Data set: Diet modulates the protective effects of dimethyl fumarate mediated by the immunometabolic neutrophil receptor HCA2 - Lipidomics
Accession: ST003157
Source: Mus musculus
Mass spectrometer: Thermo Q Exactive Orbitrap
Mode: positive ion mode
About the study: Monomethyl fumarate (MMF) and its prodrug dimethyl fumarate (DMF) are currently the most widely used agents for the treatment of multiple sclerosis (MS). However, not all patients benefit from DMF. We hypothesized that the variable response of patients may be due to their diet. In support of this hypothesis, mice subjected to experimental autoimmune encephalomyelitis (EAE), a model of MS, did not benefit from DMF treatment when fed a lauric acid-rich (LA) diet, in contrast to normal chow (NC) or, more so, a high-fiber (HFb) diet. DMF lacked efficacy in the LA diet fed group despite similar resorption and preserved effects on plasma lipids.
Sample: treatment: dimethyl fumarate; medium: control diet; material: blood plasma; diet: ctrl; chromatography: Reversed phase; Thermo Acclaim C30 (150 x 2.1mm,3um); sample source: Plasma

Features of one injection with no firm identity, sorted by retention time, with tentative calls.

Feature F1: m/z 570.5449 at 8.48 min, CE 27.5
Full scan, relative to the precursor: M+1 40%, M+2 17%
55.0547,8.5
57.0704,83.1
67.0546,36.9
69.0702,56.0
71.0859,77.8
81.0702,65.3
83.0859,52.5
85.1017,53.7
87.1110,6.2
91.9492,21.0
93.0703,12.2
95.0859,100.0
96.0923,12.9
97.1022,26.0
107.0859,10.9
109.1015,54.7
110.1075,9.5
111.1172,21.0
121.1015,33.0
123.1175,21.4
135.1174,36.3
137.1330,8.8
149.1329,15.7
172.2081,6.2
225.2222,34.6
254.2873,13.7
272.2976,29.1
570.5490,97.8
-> Candidate ion formulas, none certain: C35H72NO4+ (score 0.82, explains 90%). Assuming C35H72NO4+: fragments: 272.2976 C17H38NO+, 225.2222 C15H29O+, 149.1329 C11H17+, 137.1330 C10H17+, 135.1174 C10H15+, 123.1175 C9H15+, 121.1015 C9H13+, 111.1172 C8H15+, 109.1015 C8H13+, 107.0859 C8H11+, 97.1022 C7H13+, 95.0859 C7H11+, 93.0703 C7H9+, 85.1017 C6H13+, 83.0859 C6H11+, 81.0702 C6H9+, 71.0859 C5H11+, 69.0702 C5H9+, 67.0546 C5H7+, 57.0704 C4H9+, 55.0547 C4H7+.

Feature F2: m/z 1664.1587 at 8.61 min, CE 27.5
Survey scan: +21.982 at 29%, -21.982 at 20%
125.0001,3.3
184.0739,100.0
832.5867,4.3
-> [2M+H]+ of PC 40:7, C48H82NO8P. This ion alone may not settle the call. Estimated probability 0.93.
Peak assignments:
184.0739 C5H15NO4P+

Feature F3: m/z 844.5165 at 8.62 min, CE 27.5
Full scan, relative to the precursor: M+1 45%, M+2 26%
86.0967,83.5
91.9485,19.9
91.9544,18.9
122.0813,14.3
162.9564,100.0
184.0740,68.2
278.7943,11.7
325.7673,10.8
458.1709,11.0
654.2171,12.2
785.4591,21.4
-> By mass alone: 122.0813 C4H12NO3+, 86.0967 C5H12N+.

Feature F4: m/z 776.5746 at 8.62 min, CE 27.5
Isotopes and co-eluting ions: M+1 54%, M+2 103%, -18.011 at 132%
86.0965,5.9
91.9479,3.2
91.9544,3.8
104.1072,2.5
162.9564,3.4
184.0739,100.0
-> Probably PC 34:1;O, C42H82NO9P, as [M+H]+. Estimated probability 0.73.
Peak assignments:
184.0739 C5H15NO4P+
86.0965 C5H12N+

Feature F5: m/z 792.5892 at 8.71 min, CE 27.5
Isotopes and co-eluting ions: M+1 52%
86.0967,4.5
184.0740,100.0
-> Probably PC O-38:6, C46H82NO7P, as [M+H]+. Estimated probability 0.87.
Peak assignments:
184.0740 C5H15NO4P+
86.0967 C5H12N+

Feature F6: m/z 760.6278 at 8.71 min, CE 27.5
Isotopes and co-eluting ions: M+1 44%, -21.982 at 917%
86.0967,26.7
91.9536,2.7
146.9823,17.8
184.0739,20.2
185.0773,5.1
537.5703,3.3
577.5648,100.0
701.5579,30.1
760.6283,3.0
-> Losses from the precursor: C3H9N to 701.5579. By mass alone: 86.0967 C5H12N+.

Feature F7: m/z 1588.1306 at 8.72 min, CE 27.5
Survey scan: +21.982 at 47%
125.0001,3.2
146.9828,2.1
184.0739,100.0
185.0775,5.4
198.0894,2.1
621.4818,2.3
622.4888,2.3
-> Tentative composition C90H161N2O16P2+.
Peak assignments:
184.0739 C5H15NO4P+

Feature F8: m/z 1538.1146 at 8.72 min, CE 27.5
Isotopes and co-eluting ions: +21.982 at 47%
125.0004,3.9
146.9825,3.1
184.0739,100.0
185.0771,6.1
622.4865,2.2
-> Probably PC 34:2, C42H80NO8P, as [2M+Na]+. This ion alone may not settle the call. Estimated probability 0.89.

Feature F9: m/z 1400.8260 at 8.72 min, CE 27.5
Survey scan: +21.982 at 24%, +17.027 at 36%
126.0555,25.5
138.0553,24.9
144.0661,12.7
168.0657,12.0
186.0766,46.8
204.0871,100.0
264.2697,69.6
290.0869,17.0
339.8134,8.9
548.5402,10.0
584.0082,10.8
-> Tentatively CCCCCCCCCCCCCC=CC(O)C(COC1OC(CO)C(OC2OC(CO)C(OC3OC(CO)C(O)C(O)C3NC(C)=O)C(OC3(C(=O)O)CC(O)C(NC(=O)CO)C(C(O)C(O)CO)O3)C2O)C(O)C1O)NC(=O)CCCCCCCCCCCCCCCCC or a related isomer (C67H121N3O27, [M+H]+). Estimated probability 0.53.
Peak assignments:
290.0869 C11H16NO8+
264.2697 C18H34N+
204.0871 C8H14NO5+
186.0766 C8H12NO4+
168.0657 C8H10NO3+
144.0661 C6H10NO3+
138.0553 C7H8NO2+
126.0555 C6H8NO2+
Chance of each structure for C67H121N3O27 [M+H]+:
35% CCCCCCCCCCCCCC=CC(O)C(COC1OC(CO)C(OC2OC(CO)C(OC3OC(CO)C(O)C(O)C3NC(C)=O)C(OC3(C(=O)O)CC(O)C(NC(=O)CO)C(C(O)C(O)CO)O3)C2O)C(O)C1O)NC(=O)CCCCCCCCCCCCCCCCC
21% GM2 t18:0/18:1, CCCCCCCCCCCC=CCCCCC(=O)NC(COC1OC(CO)C(OC2OC(CO)C(OC3OC(CO)C(O)C(O)C3NC(C)=O)C(OC3(C(=O)O)CC(O)C(NC(C)=O)C(C(O)C(O)CO)O3)C2O)C(O)C1O)C(O)C(O)CCCCCCCCCCCCCC
44% none of these

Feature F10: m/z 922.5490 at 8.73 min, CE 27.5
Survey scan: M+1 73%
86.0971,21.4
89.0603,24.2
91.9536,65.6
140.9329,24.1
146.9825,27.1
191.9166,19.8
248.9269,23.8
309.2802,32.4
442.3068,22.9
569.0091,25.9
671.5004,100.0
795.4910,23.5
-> By mass alone: 89.0603 C4H9O2+, 86.0971 C5H12N+. Often a marker: 89.0603 (polyethylene glycol unit), 86.0971 (leucine or isoleucine immonium); isomers are possible.

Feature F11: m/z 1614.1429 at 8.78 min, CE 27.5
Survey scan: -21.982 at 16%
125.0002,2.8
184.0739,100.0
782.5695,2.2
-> Tentative composition C90H164N2NaO16P2+.

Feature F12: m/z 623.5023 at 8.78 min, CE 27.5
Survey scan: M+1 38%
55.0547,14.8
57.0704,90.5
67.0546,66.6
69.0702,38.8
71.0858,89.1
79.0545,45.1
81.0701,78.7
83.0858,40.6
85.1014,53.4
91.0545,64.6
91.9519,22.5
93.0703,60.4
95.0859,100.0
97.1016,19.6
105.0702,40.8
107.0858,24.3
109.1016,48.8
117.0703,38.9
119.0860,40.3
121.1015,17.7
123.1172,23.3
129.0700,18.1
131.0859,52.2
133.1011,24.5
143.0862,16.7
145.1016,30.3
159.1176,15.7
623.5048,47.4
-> Tentative composition C41H67O4+.
Peak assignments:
623.5048 C41H67O4+ (precursor)
159.1176 C12H15+
145.1016 C11H13+
143.0862 C11H11+
133.1011 C10H13+
131.0859 C10H11+
129.0700 C10H9+
123.1172 C9H15+
121.1015 C9H13+
119.0860 C9H11+
117.0703 C9H9+
109.1016 C8H13+
107.0858 C8H11+
105.0702 C8H9+
97.1016 C7H13+
95.0859 C7H11+
93.0703 C7H9+
91.0545 C7H7+
85.1014 C6H13+
83.0858 C6H11+
81.0701 C6H9+
79.0545 C6H7+
71.0858 C5H11+
69.0702 C5H9+
67.0546 C5H7+
57.0704 C4H9+
55.0547 C4H7+

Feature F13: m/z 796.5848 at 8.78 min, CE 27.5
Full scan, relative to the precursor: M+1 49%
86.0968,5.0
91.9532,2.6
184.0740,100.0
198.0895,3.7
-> Tentative composition C45H83NO8P+. Estimated probability 0.88.
Peak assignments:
184.0740 C5H15NO4P+
86.0968 C5H12N+

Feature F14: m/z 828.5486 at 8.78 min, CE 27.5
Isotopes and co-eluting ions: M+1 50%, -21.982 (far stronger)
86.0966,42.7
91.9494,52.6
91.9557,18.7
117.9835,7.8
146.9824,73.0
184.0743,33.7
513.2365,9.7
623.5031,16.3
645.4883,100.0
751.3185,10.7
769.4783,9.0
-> Probably PC 38:6, C46H80NO8P, as [M+Na]+. This ion alone may not settle the call. Estimated probability 0.81.
Peak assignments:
769.4783 C43H71NaO8P+ (loss of C3H9N)
513.2365 C27H39NaO6P+
146.9824 C2H5NaO4P+
86.0966 C5H12N+

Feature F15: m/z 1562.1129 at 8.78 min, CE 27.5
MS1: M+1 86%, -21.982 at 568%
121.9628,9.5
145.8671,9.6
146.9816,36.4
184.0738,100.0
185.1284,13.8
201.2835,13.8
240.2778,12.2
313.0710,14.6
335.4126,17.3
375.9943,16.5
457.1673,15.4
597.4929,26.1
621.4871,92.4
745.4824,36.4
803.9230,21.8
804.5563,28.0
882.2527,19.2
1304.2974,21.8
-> Ion formula C86H160N2NaO16P2+; adduct and structure open. This ion alone may not settle the call. Much of the strong signal is not assigned to this ion.

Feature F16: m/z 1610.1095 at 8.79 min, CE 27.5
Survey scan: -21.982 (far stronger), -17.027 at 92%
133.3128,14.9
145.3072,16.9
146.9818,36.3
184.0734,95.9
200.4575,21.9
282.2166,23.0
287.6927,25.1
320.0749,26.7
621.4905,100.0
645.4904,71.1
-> Tentative composition C90H160N2NaO16P2+. This ion alone may not settle the call. Much of the strong signal is not assigned to this ion.

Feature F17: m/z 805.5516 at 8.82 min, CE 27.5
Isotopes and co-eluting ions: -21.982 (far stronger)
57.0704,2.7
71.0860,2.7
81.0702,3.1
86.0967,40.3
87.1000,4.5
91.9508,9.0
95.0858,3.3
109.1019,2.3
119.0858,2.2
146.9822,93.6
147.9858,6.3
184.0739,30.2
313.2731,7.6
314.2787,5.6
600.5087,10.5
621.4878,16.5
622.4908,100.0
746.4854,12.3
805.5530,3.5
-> Tentative composition C45H78N2O8P+. This ion alone may not settle the call. Estimated probability 0.78.
Peak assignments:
805.5530 C45H78N2O8P+ (precursor)
746.4854 C43H71O8P+•
313.2731 C19H37O3+
184.0739 C5H15NO4P+
86.0967 C5H12N+

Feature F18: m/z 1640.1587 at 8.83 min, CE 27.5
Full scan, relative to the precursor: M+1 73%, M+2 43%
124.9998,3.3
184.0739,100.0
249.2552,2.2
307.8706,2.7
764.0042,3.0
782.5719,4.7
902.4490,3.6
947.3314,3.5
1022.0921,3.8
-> Tentative composition C94H165N2O16P2+.
Peak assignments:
184.0739 C5H15NO4P+

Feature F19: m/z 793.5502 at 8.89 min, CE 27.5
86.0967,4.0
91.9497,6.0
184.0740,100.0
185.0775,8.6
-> Tentative composition C45H79NO8P+. The spectrum may be mixed.
